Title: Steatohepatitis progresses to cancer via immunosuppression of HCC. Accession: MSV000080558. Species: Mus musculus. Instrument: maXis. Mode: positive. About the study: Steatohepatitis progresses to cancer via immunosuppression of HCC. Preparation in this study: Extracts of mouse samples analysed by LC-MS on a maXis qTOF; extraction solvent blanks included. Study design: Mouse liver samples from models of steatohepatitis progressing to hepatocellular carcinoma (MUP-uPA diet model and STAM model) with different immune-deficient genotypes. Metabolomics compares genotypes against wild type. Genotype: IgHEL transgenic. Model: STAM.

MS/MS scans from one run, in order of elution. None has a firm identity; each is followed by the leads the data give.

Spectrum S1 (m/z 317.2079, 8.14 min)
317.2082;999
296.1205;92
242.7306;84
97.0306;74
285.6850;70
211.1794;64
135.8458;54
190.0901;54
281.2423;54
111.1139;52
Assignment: Best ion formula, uncertain: C20H29O3+. A better scan would help confirm this.

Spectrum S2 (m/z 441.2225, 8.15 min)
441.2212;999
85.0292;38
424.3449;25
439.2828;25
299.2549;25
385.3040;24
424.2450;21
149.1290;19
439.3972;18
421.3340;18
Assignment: Best ion formula, uncertain: C24H34NaO6+. A better scan would help confirm this.

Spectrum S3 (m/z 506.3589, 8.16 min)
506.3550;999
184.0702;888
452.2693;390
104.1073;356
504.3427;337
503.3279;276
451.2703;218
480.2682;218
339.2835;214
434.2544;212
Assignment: Best ion formula, uncertain: C26H53NO6P+.

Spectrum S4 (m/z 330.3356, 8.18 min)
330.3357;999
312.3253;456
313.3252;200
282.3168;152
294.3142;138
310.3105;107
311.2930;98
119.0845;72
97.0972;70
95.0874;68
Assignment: The ion is C20H44NO2+.

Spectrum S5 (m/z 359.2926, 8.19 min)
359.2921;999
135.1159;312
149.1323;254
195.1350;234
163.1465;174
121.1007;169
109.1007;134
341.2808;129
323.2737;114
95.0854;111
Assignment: Tentatively Lithocholic acid, CC(CCC(=O)O)C1CCC2C3CCC4CC(O)CCC4(C)C3CCC12C (C24H40O3, [M+H-H2O]+). Likely class: Steroids and steroid derivatives. Confidence 0.52.
Possible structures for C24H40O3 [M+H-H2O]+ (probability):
Lithocholic acid, CC(CCC(=O)O)C1CCC2C3CCC4CC(O)CCC4(C)C3CCC12C: 0.52
CC(CCC(=O)O)C1CCC2C3CCC4(O)CCCCC4(C)C3CCC12C: 0.04
CC(CCC(=O)O)C1CCC2C3CCC4CCCC(O)C4(C)C3CCC12C: 0.04
not listed: 0.40
Assigned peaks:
95.0854 C7H11+
109.1007 C8H13+
121.1007 C9H13+
135.1159 C10H15+
149.1323 C11H17+
163.1465 C12H19+
323.2737 C24H35+ loss of 2 H2O
341.2808 C24H37O+ loss of H2O
359.2921 C24H39O2+ precursor

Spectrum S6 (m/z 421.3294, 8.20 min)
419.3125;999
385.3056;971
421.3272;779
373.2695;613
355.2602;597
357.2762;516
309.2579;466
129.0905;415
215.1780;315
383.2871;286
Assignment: The ion is C26H45O4+. Confidence 1.00.
Assigned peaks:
129.0905 C7H13O2+
215.1780 C16H23+
309.2579 C23H33+
355.2602 C24H35O2+ loss of C2H10O2
357.2762 C24H37O2+ loss of C2H8O2
373.2695 C24H37O3+ loss of C2H8O
385.3056 C26H41O2+ loss of 2 H2O
421.3272 C26H45O4+ precursor

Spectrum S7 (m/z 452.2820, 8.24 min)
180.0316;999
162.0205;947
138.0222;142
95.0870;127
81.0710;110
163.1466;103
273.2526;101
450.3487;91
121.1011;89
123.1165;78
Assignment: Tentatively CC(=O)NC(CS(=O)CC=C(C)CCC=C(C)CCC=C(C)CCC=C(C)C)C(=O)O (C25H41NO4S, [M+H]+). Confidence 0.54.
Possible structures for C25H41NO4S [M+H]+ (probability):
CC(=O)NC(CS(=O)CC=C(C)CCC=C(C)CCC=C(C)CCC=C(C)C)C(=O)O: 0.54
not listed: 0.46
Assigned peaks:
121.1011 C9H13+
123.1165 C9H15+
138.0222 C3H8NO3S+
162.0205 C5H8NO3S+
163.1466 C12H19+
180.0316 C5H10NO4S+

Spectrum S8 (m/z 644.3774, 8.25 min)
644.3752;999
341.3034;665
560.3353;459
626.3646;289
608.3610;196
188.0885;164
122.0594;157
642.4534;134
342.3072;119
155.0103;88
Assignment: Ion C29H59NO12P+, likely [M+H]+ of C29H58NO12P; structure open. A better scan would help confirm this. Confidence 0.85.
Possible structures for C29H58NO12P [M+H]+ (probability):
CCCCCCCCCCCCCCCCCC(=O)OCC(O)COP(=O)(O)OCCNCC1(O)OCC(O)C(O)C1O: 0.26
CCCCCCCCCCCCCCCCCC(=O)OC(CO)COP(=O)(O)OCCNCC1(O)OCC(O)C(O)C1O: 0.13
not listed: 0.61
Assigned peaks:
122.0594 C7H8NO+
155.0103 C3H8O5P+
341.3034 C21H41O3+
560.3353 C28H51NO8P+ loss of CH8O4
626.3646 C29H57NO11P+ loss of H2O
644.3752 C29H59NO12P+ precursor

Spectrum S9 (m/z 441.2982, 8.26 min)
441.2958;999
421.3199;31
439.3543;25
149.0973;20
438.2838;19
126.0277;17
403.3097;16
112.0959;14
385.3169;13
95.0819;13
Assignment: The ion is C26H42NaO4+. Another ion of the same compound would help confirm this.

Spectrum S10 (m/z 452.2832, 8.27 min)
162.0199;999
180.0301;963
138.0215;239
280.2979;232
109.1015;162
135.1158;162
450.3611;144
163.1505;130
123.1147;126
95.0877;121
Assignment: Tentatively CC(=O)NC(CS(=O)CC=C(C)CCC=C(C)CCC=C(C)CCC=C(C)C)C(=O)O (C25H41NO4S, [M+H]+). Confidence 0.52.
Possible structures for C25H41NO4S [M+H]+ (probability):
CC(=O)NC(CS(=O)CC=C(C)CCC=C(C)CCC=C(C)CCC=C(C)C)C(=O)O: 0.52
not listed: 0.48
Assigned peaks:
109.1015 C8H13+
135.1158 C10H15+
138.0215 C3H8NO3S+
162.0199 C5H8NO3S+
280.2979 C19H38N+

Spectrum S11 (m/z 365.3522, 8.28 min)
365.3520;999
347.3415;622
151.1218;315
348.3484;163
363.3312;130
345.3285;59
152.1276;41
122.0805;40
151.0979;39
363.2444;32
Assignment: Ion C23H45N2O+, likely [M+H]+ of C23H44N2O; structure open. A better scan would help confirm this. Confidence 0.79.
Assigned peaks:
151.1218 C9H15N2+
347.3415 C23H43N2+ loss of H2O
365.3520 C23H45N2O+ precursor

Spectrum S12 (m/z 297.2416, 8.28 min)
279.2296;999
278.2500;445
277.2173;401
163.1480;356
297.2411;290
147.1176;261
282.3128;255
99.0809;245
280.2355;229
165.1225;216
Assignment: The ion is C18H33O3+.

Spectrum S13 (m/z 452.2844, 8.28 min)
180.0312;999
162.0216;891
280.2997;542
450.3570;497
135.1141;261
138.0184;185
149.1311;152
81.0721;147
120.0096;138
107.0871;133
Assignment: Tentatively CC(=O)NC(CS(=O)CC=C(C)CCC=C(C)CCC=C(C)CCC=C(C)C)C(=O)O (C25H41NO4S, [M+H]+). Confidence 0.51.
Possible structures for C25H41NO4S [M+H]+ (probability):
CC(=O)NC(CS(=O)CC=C(C)CCC=C(C)CCC=C(C)CCC=C(C)C)C(=O)O: 0.51
not listed: 0.49
Assigned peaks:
120.0096 C3H6NO2S+
138.0184 C6H4NO3+
149.1311 C11H17+
162.0216 C5H8NO3S+
180.0312 C5H10NO4S+
280.2997 C19H38N+

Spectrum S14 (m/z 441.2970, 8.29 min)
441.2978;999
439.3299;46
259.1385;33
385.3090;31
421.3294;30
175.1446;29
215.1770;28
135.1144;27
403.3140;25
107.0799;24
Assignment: The ion is C26H42NaO4+. Another ion of the same compound would help confirm this.

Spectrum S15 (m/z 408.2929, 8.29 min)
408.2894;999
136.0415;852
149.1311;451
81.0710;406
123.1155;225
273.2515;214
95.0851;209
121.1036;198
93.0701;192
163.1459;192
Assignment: The ion is C24H42NO2S+. A better scan would help confirm this.

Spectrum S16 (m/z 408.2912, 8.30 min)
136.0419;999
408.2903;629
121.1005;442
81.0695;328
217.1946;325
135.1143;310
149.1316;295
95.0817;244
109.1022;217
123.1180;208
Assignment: The ion is C24H42NO2S+. A better scan would help confirm this.

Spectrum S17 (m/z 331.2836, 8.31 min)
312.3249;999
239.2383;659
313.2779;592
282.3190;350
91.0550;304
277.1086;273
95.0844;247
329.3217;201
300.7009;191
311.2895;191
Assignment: Best ion formula, uncertain: C19H39O4+.

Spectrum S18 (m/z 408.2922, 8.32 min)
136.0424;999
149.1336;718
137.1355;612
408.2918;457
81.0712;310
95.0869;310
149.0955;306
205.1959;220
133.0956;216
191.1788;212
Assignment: The ion is C24H42NO2S+. A better scan would help confirm this.

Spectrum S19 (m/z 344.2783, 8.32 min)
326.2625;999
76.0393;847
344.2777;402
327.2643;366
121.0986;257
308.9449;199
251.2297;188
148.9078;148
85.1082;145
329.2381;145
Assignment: The ion is C19H38NO4+. Some main peaks are unassigned, so the spectrum may be mixed.

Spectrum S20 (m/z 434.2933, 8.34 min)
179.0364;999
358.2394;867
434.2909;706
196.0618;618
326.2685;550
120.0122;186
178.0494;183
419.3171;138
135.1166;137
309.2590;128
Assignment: [M+H]+ of C22H43NO5S; a weak lead is CCCCCCCCCCCCCCCC(=O)NC(CSCC(O)CO)C(=O)O or something close to it. Likely class: Carboxylic acids and derivatives. Confidence 0.58.
Possible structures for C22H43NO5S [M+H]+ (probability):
CCCCCCCCCCCCCCCC(=O)NC(CSCC(O)CO)C(=O)O: 0.58
CCCCCCCCCCCCCCCC(=O)NC(CSC(CO)CO)C(=O)O: 0.04
not listed: 0.38
Assigned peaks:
120.0122 C3H6NO2S+
135.1166 C10H15+
179.0364 C6H11O4S+
196.0618 C6H14NO4S+
309.2590 C20H37S+
326.2685 C19H36NO3+
358.2394 C19H36NO3S+ loss of C3H8O2
434.2909 C22H44NO5S+ precursor

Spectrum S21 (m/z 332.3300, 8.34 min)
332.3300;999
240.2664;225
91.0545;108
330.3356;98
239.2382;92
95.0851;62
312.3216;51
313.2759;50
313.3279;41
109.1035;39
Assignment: [M]+ of C23H42N; a weak lead is Benzyl-dimethyl-tetradecylammonium, CCCCCCCCCCCCCC[N+](C)(C)Cc1ccccc1 or something close to it.

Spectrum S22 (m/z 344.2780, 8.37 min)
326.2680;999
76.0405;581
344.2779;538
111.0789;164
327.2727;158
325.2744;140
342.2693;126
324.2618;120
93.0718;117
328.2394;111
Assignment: The ion is C19H38NO4+.

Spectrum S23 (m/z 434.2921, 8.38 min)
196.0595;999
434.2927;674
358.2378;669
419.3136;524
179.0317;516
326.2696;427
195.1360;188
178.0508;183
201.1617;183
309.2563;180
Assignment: Ion C22H44NO5S+, likely [M+H]+ of C22H43NO5S; structure open.

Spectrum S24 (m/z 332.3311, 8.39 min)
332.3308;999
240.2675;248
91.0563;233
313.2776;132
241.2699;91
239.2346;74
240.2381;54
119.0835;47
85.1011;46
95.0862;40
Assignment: [M]+ of C23H42N; a weak lead is Benzyl-dimethyl-tetradecylammonium, CCCCCCCCCCCCCC[N+](C)(C)Cc1ccccc1 or something close to it.

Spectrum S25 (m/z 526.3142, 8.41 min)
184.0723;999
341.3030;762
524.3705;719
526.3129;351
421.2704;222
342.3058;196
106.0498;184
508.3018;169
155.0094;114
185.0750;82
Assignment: Tentatively the lipid LPS 18:0 (C24H48NO9P, [M+H]+). Confidence 0.55.
Assigned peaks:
106.0498 C3H8NO3+
155.0094 C3H8O5P+
184.0723 C5H15NO4P+
341.3030 C21H41O3+
421.2704 C21H42O6P+
508.3018 C24H47NO8P+ loss of H2O
526.3129 C24H49NO9P+ precursor

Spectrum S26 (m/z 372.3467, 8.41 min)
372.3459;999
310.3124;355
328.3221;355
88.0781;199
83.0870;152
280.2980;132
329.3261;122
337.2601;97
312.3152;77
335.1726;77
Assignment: Best ion formula, uncertain: C22H46NO3+.

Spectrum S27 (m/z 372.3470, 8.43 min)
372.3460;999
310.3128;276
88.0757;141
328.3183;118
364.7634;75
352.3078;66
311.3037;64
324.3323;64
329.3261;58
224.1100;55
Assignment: Best ion formula, uncertain: C22H46NO3+.

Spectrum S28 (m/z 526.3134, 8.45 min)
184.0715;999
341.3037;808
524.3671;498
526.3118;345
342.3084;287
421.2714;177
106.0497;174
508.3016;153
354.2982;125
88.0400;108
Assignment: Tentatively the lipid LPS 18:0 (C24H48NO9P, [M+H]+). Confidence 0.56.
Assigned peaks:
88.0400 C3H6NO2+
106.0497 C3H8NO3+
184.0715 C5H15NO4P+
341.3037 C21H41O3+
354.2982 C21H40NO3+
421.2714 C21H42O6P+
508.3016 C24H47NO8P+ loss of H2O
526.3118 C24H49NO9P+ precursor

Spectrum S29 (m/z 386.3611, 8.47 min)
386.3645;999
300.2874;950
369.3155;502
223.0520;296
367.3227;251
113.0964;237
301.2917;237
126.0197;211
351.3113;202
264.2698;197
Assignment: Best ion formula, uncertain: C23H48NO3+. Some main peaks are unassigned, so the spectrum may be mixed.

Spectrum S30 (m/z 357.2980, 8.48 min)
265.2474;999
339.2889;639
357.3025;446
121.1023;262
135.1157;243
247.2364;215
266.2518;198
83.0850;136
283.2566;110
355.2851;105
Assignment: The ion is C21H41O4+.

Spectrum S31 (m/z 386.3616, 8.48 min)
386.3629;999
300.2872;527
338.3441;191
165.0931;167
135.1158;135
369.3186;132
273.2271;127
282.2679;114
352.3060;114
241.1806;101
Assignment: Best ion formula, uncertain: C23H48NO3+.

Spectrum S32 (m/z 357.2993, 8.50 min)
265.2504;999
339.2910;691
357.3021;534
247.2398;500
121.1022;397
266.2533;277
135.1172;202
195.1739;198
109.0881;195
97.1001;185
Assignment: By mass alone: 135.1172 C10H15+, 97.1001 C7H13+. No confident formula. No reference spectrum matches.

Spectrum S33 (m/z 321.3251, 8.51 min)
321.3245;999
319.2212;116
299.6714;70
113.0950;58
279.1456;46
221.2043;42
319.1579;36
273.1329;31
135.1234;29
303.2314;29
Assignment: No confident formula. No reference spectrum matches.

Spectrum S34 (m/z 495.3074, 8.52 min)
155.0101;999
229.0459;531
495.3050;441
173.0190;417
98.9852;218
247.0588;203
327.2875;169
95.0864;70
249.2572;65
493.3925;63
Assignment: Likely the lipid LPG O-18:2 (C24H47O8P, [M+H]+). Confidence 0.73.
Assigned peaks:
95.0864 C7H11+
155.0101 C3H8O5P+
173.0190 C3H10O6P+
229.0459 C6H14O7P+
249.2572 C18H33+
327.2875 C20H39O3+
495.3050 C24H48O8P+ precursor
